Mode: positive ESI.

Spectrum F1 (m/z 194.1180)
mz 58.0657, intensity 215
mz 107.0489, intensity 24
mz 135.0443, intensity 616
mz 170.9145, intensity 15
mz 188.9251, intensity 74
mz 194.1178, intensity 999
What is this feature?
Fragments with one fitting formula: 58.0657 C3H8N+. RT 0.0 min.

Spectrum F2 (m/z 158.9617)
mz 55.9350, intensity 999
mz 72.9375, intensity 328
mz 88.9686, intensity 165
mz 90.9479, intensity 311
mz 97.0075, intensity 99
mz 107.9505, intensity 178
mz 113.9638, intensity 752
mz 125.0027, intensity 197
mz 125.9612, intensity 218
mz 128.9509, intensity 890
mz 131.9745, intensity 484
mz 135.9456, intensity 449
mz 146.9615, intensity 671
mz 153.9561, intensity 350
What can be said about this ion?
Reads as inorganic or metal-containing ion. (p = 0.80). RT 0.1 min.

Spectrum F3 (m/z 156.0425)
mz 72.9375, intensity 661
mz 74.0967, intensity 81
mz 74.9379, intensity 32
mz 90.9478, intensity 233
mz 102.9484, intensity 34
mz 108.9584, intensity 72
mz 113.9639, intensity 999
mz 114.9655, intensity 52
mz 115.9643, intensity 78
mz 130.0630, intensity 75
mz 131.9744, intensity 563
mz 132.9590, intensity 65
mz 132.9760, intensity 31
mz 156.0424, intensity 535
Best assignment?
Reads as inorganic or metal-containing ion. This scan alone may not settle the call. (p = 0.78). RT 0.1 min.

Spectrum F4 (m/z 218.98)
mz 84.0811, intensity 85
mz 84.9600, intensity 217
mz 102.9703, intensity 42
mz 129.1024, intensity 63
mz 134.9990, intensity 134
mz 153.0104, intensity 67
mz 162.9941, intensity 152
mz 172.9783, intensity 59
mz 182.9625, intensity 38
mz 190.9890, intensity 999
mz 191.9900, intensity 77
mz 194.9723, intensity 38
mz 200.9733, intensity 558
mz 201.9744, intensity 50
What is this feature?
Not annotated. RT 0.2 min.

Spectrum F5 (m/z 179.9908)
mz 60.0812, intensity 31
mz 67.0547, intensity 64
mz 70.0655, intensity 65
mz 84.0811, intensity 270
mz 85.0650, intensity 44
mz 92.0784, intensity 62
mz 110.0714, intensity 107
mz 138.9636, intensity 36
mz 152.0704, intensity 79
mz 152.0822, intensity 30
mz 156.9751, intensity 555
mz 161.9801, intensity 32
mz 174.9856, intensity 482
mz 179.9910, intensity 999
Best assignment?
No confident match or formula. RT 0.2 min.

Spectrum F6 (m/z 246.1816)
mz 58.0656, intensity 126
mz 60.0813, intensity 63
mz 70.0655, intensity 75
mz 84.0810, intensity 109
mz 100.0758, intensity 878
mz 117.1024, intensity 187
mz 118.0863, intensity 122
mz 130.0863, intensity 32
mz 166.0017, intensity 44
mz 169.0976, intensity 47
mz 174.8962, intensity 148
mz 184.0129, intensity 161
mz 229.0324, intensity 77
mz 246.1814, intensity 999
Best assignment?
Fragments with one fitting formula: 118.0863 C5H12NO2+, 117.1024 C5H13N2O+, 100.0758 C5H10NO+, 84.0810 C5H10N+, 70.0655 C4H8N+, 60.0813 C3H10N+, 58.0656 C3H8N+. RT 0.2 min.

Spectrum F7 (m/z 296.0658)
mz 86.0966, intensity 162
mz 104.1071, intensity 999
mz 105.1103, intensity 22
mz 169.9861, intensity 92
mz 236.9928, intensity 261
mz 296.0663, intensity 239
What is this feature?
Fragments with one fitting formula: 104.1071 C5H14NO+, 86.0966 C5H12N+. Commonly read as 104.1071 (choline), 86.0966 (leucine or isoleucine immonium), though other structures fit. RT 0.3 min.

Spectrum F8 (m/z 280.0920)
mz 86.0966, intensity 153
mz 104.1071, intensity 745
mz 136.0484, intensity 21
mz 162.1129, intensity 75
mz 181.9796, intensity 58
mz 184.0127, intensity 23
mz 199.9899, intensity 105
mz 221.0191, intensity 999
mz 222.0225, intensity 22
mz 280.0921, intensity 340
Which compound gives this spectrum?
Fragments with one fitting formula: 86.0966 C5H12N+. Commonly read as 86.0966 (leucine or isoleucine immonium), though other structures fit. RT 0.3 min.

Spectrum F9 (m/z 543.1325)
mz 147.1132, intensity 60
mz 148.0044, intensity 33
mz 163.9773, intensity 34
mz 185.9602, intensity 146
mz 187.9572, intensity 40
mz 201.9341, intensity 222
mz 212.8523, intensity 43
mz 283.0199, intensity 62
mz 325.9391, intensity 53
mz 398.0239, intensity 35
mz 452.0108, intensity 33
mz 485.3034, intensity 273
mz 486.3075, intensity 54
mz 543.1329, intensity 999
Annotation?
Fragments with one fitting formula: 147.1132 C6H15N2O2+. RT 0.3 min.

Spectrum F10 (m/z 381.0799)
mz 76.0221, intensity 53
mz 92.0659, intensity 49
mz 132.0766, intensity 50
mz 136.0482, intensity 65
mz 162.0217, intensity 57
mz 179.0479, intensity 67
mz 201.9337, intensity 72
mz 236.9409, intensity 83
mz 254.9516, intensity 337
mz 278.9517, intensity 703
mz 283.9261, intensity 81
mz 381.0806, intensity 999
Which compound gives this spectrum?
Reads as inorganic or metal-containing ion. (p = 0.80). RT 0.3 min.

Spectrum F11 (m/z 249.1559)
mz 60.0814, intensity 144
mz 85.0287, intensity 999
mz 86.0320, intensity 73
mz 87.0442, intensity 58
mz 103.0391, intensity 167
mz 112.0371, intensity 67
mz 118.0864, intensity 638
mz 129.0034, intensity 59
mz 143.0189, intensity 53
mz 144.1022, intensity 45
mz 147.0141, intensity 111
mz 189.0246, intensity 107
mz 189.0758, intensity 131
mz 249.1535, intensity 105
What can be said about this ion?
Fragments with one fitting formula: 118.0864 C5H12NO2+, 87.0442 C4H7O2+, 85.0287 C4H5O2+, 60.0814 C3H10N+. Commonly read as 85.0287 (the acylcarnitine marker), though other structures fit. RT 0.3 min.

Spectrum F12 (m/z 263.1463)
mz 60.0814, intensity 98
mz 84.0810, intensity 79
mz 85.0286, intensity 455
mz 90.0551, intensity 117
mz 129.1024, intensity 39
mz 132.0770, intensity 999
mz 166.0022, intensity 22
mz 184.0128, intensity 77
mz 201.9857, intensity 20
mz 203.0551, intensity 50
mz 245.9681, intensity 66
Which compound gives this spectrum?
The ion at 132.0770 would be the monomer if this is a proton-bound dimer. Fragments with one fitting formula: 90.0551 C3H8NO2+, 84.0810 C5H10N+, 60.0814 C3H10N+. RT 0.3 min.

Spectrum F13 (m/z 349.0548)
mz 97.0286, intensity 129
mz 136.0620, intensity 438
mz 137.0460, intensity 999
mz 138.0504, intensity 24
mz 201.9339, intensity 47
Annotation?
Fragments with one fitting formula: 137.0460 C5H5N4O+, 136.0620 C5H6N5+, 97.0286 C5H5O2+. Commonly read as 136.0620 (protonated adenine), though other structures fit. RT 0.3 min.

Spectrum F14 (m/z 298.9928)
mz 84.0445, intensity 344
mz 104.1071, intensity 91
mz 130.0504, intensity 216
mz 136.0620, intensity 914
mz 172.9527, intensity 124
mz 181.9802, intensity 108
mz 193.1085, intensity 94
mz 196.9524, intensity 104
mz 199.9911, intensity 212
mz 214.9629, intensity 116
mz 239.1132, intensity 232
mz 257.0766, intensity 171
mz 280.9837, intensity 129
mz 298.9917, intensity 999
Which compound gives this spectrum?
Fragments with one fitting formula: 84.0445 C4H6NO+. Commonly read as 84.0445 (glutamate or glutamine fragment), though other structures fit. RT 0.3 min.

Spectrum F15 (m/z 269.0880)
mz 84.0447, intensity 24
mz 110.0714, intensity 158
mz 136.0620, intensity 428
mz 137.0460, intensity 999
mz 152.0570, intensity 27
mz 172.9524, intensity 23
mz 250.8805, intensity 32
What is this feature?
Fragments with one fitting formula: 137.0460 C5H5N4O+, 136.0620 C5H6N5+, 110.0714 C5H8N3+. Commonly read as 136.0620 (protonated adenine), 110.0714 (histidine immonium), though other structures fit. RT 0.4 min.

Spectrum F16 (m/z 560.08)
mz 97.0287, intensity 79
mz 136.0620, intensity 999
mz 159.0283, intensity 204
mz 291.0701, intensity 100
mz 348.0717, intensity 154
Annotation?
Fragments with one fitting formula: 136.0620 C5H6N5+, 97.0287 C5H5O2+. Commonly read as 136.0620 (protonated adenine), though other structures fit. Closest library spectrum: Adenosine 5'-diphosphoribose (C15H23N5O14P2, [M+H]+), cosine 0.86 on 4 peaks; too weak to name it. RT 0.4 min.

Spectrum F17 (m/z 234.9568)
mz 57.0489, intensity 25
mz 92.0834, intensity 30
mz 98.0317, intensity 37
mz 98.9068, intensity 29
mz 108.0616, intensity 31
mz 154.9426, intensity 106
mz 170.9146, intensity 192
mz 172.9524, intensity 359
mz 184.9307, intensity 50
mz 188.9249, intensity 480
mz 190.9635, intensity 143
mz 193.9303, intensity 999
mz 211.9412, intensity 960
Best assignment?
Reads as inorganic or metal-containing ion. (p = 0.80). RT 0.5 min.

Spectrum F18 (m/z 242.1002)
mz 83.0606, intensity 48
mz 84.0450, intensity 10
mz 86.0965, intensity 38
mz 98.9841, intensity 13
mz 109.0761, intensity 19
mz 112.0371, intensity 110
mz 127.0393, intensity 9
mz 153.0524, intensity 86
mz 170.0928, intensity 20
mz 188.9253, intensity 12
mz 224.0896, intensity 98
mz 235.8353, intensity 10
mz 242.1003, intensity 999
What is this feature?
Fragments with one fitting formula: 170.0928 C7H12N3O2+, 109.0761 C6H9N2+, 86.0965 C5H12N+, 84.0450 C4H6NO+, 83.0606 C4H7N2+. Commonly read as 86.0965 (leucine or isoleucine immonium), though other structures fit. RT 0.5 min.

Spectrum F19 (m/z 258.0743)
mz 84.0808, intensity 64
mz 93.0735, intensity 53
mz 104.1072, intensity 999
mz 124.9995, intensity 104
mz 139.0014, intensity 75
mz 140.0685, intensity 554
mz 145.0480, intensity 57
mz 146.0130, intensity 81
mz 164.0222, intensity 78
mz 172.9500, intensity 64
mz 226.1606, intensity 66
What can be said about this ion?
Fragments with one fitting formula: 104.1072 C5H14NO+, 84.0808 C5H10N+. Commonly read as 104.1072 (choline), though other structures fit. RT 0.5 min.

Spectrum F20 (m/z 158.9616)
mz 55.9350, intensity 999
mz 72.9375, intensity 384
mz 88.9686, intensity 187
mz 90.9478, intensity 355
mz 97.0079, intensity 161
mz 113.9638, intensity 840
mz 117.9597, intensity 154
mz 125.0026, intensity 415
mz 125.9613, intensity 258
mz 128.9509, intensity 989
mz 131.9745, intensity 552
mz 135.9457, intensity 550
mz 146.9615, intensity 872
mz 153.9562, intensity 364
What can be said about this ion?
Reads as inorganic or metal-containing ion. (p = 0.80). RT 0.6 min.

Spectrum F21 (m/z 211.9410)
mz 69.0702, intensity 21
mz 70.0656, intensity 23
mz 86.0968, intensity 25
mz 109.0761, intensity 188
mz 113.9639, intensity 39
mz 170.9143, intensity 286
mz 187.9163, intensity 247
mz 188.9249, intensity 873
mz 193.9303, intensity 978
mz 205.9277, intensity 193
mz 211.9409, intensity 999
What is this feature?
Reads as inorganic or metal-containing ion. (p = 0.80). RT 0.6 min.

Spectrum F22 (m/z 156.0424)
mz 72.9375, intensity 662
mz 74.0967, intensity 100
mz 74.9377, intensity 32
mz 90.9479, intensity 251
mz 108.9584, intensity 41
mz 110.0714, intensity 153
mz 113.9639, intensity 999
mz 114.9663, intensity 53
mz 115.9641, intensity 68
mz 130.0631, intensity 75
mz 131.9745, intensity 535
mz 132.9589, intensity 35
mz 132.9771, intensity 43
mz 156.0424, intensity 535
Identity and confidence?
Reads as inorganic or metal-containing ion. This scan alone may not settle the call. (p = 0.78). RT 0.6 min.

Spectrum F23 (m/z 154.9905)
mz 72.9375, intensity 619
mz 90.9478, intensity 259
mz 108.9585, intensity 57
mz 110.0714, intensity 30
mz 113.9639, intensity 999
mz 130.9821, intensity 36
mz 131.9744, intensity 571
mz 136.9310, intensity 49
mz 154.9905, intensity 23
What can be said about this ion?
Reads as inorganic or metal-containing ion. (p = 0.80). RT 0.6 min.

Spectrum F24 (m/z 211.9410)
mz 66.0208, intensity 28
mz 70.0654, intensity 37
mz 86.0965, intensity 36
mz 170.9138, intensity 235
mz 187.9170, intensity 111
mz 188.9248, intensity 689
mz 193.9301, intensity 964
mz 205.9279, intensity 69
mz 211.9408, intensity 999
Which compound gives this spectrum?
Reads as inorganic or metal-containing ion. (p = 0.80). RT 1.1 min.

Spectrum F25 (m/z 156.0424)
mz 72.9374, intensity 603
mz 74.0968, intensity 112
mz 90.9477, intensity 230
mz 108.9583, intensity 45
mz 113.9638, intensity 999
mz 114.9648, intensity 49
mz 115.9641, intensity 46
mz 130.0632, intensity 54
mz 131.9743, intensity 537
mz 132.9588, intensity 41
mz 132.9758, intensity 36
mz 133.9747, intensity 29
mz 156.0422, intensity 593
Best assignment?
Reads as inorganic or metal-containing ion. This scan alone may not settle the call. (p = 0.78). RT 1.1 min.

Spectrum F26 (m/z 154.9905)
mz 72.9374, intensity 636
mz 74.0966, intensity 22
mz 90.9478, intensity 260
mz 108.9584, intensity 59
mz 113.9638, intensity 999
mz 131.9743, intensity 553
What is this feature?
Reads as inorganic or metal-containing ion. (p = 0.80). RT 1.3 min.

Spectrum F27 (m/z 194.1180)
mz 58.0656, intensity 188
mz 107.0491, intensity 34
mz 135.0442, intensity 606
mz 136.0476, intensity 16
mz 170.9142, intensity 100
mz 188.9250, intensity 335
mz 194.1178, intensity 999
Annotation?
Fragments with one fitting formula: 107.0491 C7H7O+, 58.0656 C3H8N+. RT 1.7 min.

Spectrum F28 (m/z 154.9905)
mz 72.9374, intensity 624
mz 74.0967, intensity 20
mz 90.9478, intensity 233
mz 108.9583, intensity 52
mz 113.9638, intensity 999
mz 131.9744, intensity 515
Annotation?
Reads as inorganic or metal-containing ion. (p = 0.80). RT 1.8 min.

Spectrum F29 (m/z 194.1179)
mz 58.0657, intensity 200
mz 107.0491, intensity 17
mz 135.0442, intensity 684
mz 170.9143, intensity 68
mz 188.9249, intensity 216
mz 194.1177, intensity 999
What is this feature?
Fragments with one fitting formula: 58.0657 C3H8N+. RT 2.2 min.

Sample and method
Sample origin: Mus musculus
Instrument: Q Exactive
Sample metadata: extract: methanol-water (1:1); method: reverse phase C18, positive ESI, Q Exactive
Study: ABX 3D Mouse Plates 1-16
Tags: 3DMouse
